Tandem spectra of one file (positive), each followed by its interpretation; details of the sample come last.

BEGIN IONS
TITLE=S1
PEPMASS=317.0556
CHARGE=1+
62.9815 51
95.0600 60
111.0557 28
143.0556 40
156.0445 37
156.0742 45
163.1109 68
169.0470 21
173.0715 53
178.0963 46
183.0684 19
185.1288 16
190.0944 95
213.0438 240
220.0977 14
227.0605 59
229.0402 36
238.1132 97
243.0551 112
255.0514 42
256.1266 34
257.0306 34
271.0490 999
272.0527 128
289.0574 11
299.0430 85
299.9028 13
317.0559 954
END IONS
Precursor loses CH2O2 to 271.0490, C2H2O3 to 243.0551. Small ions: 95.0600 C5H7N2+. Ranked ion formulas (unconfirmed): C10H13N4O6S+ (70% of fragment height). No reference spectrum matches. Observed at 43.8 min.

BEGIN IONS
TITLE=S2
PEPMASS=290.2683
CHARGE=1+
43.0546 97 C3H7+
44.0487 29 C2H6N+
56.0494 102 C3H6N+
57.0699 166 C4H9+
58.0649 235 C3H8N+
59.0695 43
60.0439 61 C2H6NO+
70.0649 99 C4H8N+
71.0850 175 C5H11+
74.0612 102 C3H8NO+
85.1010 39 C6H13+
88.0744 23
93.0669 40
96.0474 65
111.9707 60
118.0865 10
122.0548 59
122.0803 80 C4H12NO3+
125.9880 32
128.0688 29
164.0699 20
176.0741 31
190.0957 125
199.0653 11
213.1237 59
242.2455 651
272.2516 12
290.2691 999 precursor
END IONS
Ion C16H36NO3+, likely [M+H]+ of C16H35NO3; structure open. Observed at 43.8 min.
Structure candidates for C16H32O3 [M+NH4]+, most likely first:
- 7% hydroxyhexadecanoate, CCCCCCCCCCCCCCC(O)C(=O)O
- 3% 16-hydroxypalmitic acid, O=C(O)CCCCCCCCCCCCCCCO
- 90% none of these

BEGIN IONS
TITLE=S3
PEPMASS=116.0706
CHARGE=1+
43.0545 136 C3H7+ loss of C2H3NO2
44.0493 142 C2H6N+ loss of C3H4O2
55.0539 91 C4H7+ loss of CH3NO2
70.0651 999 C4H8N+ loss of CH2O2
72.9904 29
83.9282 45
98.0947 43
END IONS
[M+H]+ of C5H9NO2; best candidate, uncertain: Proline, O=C(O)C1CCCN1. Likely class: Carboxylic acids and derivatives. Observed at 43.9 min.
Structure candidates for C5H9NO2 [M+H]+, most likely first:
- 52% Proline, O=C(O)C1CCCN1
- 48% none of these

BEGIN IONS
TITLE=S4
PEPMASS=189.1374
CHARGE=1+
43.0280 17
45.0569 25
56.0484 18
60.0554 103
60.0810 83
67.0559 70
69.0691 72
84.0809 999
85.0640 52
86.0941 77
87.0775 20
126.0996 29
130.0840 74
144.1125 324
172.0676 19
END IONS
Small ions: 84.0809 C5H10N+, 69.0691 C5H9+, 60.0810 C3H10N+. Commonly read as 84.0809 (lysine or pipecolate immonium), though other structures fit. No formula scored well. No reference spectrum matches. Observed at 43.5 min.

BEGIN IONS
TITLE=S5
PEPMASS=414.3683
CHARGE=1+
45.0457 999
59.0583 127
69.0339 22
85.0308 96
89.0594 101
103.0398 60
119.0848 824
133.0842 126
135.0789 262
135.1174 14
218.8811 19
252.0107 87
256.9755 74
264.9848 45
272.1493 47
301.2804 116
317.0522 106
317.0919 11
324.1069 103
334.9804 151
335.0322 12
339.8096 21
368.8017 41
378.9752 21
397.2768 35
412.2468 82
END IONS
Small ions: 103.0398 C4H7O3+, 89.0594 C4H9O2+. No formula scored well. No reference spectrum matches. Observed at 43.7 min.

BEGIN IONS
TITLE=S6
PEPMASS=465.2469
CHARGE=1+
45.0450 107
59.0489 112 C3H7O+
120.0797 216 C8H10N+
144.0740 88
147.1154 228
176.1210 120
177.1123 51
215.1270 44 C11H19O4+
236.0188 70
261.1080 36
263.0351 47
266.0373 66
281.9862 99
284.0967 53
291.1499 151 C19H19N2O+
294.1791 132
302.1023 45 C16H16NO5+
319.1428 103
343.1666 65 C19H23N2O4+
351.1987 242 C12H27N6O6+
352.2084 33
403.4943 34
406.2084 53 C19H28N5O5+ loss of C2H5NO
430.2085 56 C21H28N5O5+ loss of H2O + NH3
448.2154 273
449.2280 74 C21H31N5O6+•
452.2500 45
465.2446 999 precursor
END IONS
Tentative composition C21H33N6O6+. Observed at 44.1 min.

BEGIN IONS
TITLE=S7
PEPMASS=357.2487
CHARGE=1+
70.0641 53 C4H8N+
72.0810 71 C4H10N+
84.0806 26 C5H10N+
88.0743 8
98.0559 13
106.9612 16
113.0682 23
114.0553 38 C5H8NO2+
142.0476 22 C4H6N4O2+•
142.0848 22
152.0689 63 C6H8N4O+•
156.8158 8
173.0863 17
206.9893 42
207.1129 26
224.0334 25
229.1558 56 C11H21N2O3+
230.1547 27 C15H20NO+
242.1860 14 C12H24N3O2+
267.0120 42
286.1795 11
296.1238 6
296.9884 6
298.1752 76 C14H24N3O4+ loss of C3H9N
312.2811 14
338.0435 37
339.2390 10 C17H31N4O3+ loss of H2O
357.2499 999 precursor
END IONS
Tentative composition C17H33N4O4+. The call may need more than this one scan. Observed at 43.7 min.

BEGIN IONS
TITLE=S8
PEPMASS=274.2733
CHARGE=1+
43.0556 50
44.0499 17 C2H6N+
57.0708 29 C4H9+
58.0737 18
60.0439 25 C2H6NO+
69.0445 17
70.0648 17 C4H8N+
71.0860 42 C5H11+
80.0489 42
84.0393 20
88.0761 242 C4H10NO+
95.0490 23
96.0440 29
97.0291 98
102.0910 66 C5H12NO+
106.0864 221 C4H12NO2+
109.0640 40
134.0616 22
137.0807 23
174.1005 33
180.0639 24
208.0589 16
212.2348 39
226.0680 14
228.2319 29 C14H30NO+ loss of C2H6O
230.2467 32 C14H32NO+ loss of C2H4O
256.2621 60 C16H34NO+ loss of H2O
274.2730 999 precursor
END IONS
[M+H]+ of C16H35NO2; a weak lead is Lauryldiethanolamine, CCCCCCCCCCCCN(CCO)CCO or something close to it. Observed at 43.7 min.
Structure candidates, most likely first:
- 63% Lauryldiethanolamine, CCCCCCCCCCCCN(CCO)CCO as [M+H]+
- 13% Palmitic acid, CCCCCCCCCCCCCCCC(=O)O as [M+NH4]+
- 3% CCCCCCCCCCCC[N+](O)(CC)CCO as [M]+ (in silico)
- 21% none of these

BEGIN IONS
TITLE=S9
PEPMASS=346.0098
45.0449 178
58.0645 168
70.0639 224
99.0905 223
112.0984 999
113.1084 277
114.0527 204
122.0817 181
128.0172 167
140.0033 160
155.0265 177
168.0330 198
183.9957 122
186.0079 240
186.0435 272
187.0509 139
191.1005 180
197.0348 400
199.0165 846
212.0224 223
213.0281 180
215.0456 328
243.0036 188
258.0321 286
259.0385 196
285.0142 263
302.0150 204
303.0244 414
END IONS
Small ions: 122.0817 C4H12NO3+, 113.1084 C6H13N2+, 99.0905 C5H11N2+, 70.0639 C4H8N+, 58.0645 C3H8N+. Commonly read as 70.0639 (proline immonium), though other structures fit. No formula scored well. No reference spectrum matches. Observed at 43.9 min.

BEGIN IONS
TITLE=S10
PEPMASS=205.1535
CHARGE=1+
44.0496 197 C2H6N+
56.0494 382 C3H6N+
58.0645 170 C3H8N+
60.0815 665 C3H10N+
70.0646 75 C4H8N+
72.0811 456 C4H10N+
74.0230 122 C2H4NO2+
82.0653 88 C5H8N+
83.0463 72
84.0781 136
95.0854 30
100.0748 999 C5H10NO+
100.1200 11
107.0491 50 C7H7O+ loss of C2H14N2O2
110.0575 39
114.0494 188
116.0698 88 C5H10NO2+ loss of C4H11NO
128.0708 320 C6H10NO2+ loss of C3H11NO
128.1199 11
130.1196 169
143.1519 205
143.1850 24
146.0816 363 C6H12NO3+ loss of C3H9N
159.1117 115 C7H15N2O2+ loss of C2H6O
160.0643 83
163.1177 58
205.1504 140
END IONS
Tentative composition C9H21N2O3+. Observed at 44.3 min.

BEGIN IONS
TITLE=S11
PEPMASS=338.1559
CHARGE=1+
57.0701 75 C4H9+
70.0662 115 C4H8N+
71.0864 116 C5H11+
83.0842 59
85.1010 76 C6H13+
97.1006 120 C7H13+
100.0771 59
109.1012 92 C8H13+
110.0584 66
111.1153 108
113.0704 115 C5H9N2O+
114.0556 197 C5H8NO2+
127.0399 67 C6H7O3+
128.0699 73 C6H10NO2+
135.1178 91 C10H15+
142.1232 61 C8H16NO+
159.0756 257 C6H11N2O3+
171.0742 145
184.1679 61
193.0960 94 C10H13N2O2+
220.0597 53 C11H10NO4+
237.0856 999 C11H13N2O4+
254.1118 178 C11H16N3O4+ loss of CH8O4
267.0962 235 C12H15N2O5+ loss of H9NO3
281.0293 57
285.1072 419 C12H17N2O6+ loss of 2 H2O + NH3
296.1489 76
303.1186 388 C12H19N2O7+ loss of H2O + NH3
END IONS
Ion C12H24N3O8+, likely [M+H]+ of C12H23N3O8; structure open. Observed at 43.6 min.
Structure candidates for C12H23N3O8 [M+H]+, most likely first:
- 11% NC(=O)NCCCC(NCC(=O)C(O)C(O)C(O)CO)C(=O)O (in silico)
- 3% NC(=O)NCCCC(NCC1(O)OC(CO)C(O)C1O)C(=O)O (in silico)
- 86% none of these

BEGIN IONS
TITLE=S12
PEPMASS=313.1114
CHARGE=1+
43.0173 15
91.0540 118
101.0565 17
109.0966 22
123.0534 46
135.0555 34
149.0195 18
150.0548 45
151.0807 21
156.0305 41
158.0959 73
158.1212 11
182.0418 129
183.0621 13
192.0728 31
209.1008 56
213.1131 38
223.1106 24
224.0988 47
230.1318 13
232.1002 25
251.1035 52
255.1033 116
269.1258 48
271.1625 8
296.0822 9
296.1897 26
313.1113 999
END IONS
Small ions: 158.0959 C11H12N+, 91.0540 C7H7+, 43.0173 C2H3O+. Commonly read as 91.0540 (benzyl or tropylium), though other structures fit. No formula scored well. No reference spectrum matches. Observed at 43.6 min.

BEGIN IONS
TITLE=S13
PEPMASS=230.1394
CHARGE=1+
43.0556 115
44.0494 122 C2H6N+
57.0697 198 C4H9+
58.0656 74 C3H8N+
62.0597 26
67.0524 73
80.0491 135 C5H6N+
82.0639 6
96.9599 69
99.0803 30
107.0591 18
112.9921 40
124.0858 320 C6H10N3+
148.0845 136
149.0797 45
174.0616 48
189.1147 17 C10H13N4+ loss of C2H3N
230.1396 999 precursor
END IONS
Tentative composition C12H16N5+. This scan alone may not settle the call. Observed at 43.9 min.

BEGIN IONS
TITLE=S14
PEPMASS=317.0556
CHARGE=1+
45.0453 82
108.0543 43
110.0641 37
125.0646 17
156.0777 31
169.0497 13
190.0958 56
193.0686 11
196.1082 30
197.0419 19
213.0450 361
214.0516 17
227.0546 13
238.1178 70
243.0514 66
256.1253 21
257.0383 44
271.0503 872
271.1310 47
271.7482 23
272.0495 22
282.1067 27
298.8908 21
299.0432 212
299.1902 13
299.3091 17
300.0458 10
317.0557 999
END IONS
Precursor loses CH2O2 to 271.0503. Ranked ion formulas (unconfirmed): C13H14N2NaO4S+ (58% of fragment height). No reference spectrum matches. Observed at 44.3 min.

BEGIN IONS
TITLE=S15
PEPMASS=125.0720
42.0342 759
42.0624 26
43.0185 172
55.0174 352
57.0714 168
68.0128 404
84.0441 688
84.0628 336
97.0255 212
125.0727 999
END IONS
Small ions: 84.0441 C4H6NO+, 68.0128 C3H2NO+, 55.0174 C3H3O+, 43.0185 C2H3O+, 42.0342 C2H4N+. Commonly read as 84.0441 (glutamate or glutamine fragment), though other structures fit. No formula scored well. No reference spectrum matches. Observed at 44.0 min.

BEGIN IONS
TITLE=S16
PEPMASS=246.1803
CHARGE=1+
54.9632 88
58.0648 221 C3H8N+
59.0736 129
60.0811 447 C3H10N+
72.0816 126 C4H10N+
73.0291 136 C3H5O2+
81.0344 59 C5H5O+
82.0640 499 C5H8N+
84.0425 146
84.0812 178 C5H10N+
88.0761 263 C4H10NO+
97.0277 39
100.0746 999 C5H10NO+
101.0400 187
102.0934 91
106.0856 526 C4H12NO2+
108.0426 78
117.1027 209 C5H13N2O+
118.0856 145 C5H12NO2+
122.0961 214 C8H12N+
128.0695 193 C6H10NO2+
160.0568 302
168.0625 71
182.0798 49
200.0805 66
201.1618 62
205.1390 40
246.1790 345 precursor
END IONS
Tentative composition C11H24N3O3+. This scan alone may not settle the call. Observed at 44.3 min.

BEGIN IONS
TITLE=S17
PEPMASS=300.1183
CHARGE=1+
45.0335 334 C2H5O+
70.0649 188 C4H8N+
81.0335 179 C5H5O+
89.0607 712 C4H9O2+
95.0602 999 C5H7N2+
97.0277 70 C5H5O2+
98.0583 80
108.0542 149
109.0613 175 C2H9N2O3+
110.0700 182
112.0858 257 C5H10N3+
124.0849 230
133.0843 143
134.0857 100
156.0800 81 C11H10N+
190.0992 159
191.0818 94 C10H11N2O2+
194.0774 113 C5H12N3O5+
203.0991 82
210.0231 64
210.1810 131
213.0918 117
220.1057 141
238.1148 278
239.1206 138
256.1299 138 C11H18N3O4+ loss of CO2
282.1102 223 C12H16N3O5+ loss of H2O
283.1729 78
END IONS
Ion C12H18N3O6+, likely [M+H]+ of C12H17N3O6; structure open. This scan alone may not settle the call. Observed at 43.5 min.

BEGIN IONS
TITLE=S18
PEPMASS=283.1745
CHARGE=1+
45.0337 999 C2H5O+
45.0595 26
73.0290 74 C3H5O2+
89.0591 608 C4H9O2+
110.9770 66
136.0624 79
165.1607 127
167.9545 14
181.0675 22
200.1301 17
244.0821 12
266.2147 11
END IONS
[M+H]+ of C12H26O7; best candidate, uncertain: Hexaethylene glycol, OCCOCCOCCOCCOCCOCCO. Likely class: Organooxygen compounds. Observed at 44.0 min.
Structure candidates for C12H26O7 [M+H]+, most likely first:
- 67% Hexaethylene glycol, OCCOCCOCCOCCOCCOCCO
- 33% none of these

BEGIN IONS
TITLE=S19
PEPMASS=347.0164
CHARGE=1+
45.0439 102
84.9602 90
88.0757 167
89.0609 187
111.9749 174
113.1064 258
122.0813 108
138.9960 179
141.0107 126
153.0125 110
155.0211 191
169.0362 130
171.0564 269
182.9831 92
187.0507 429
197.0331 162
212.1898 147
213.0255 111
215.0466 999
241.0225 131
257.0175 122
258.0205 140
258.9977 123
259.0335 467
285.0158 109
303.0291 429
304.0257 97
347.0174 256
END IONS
Small ions: 122.0813 C4H12NO3+, 113.1064 C6H13N2+, 88.0757 C4H10NO+. No formula scored well. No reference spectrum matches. Observed at 43.8 min.

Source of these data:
Organism: Homo sapiens
Instrument: 6545 Q-TOF LC/MS
Study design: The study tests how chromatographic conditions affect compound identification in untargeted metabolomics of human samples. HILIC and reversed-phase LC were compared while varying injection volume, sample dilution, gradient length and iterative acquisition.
Sample metadata: dose: 20 uL injection
Data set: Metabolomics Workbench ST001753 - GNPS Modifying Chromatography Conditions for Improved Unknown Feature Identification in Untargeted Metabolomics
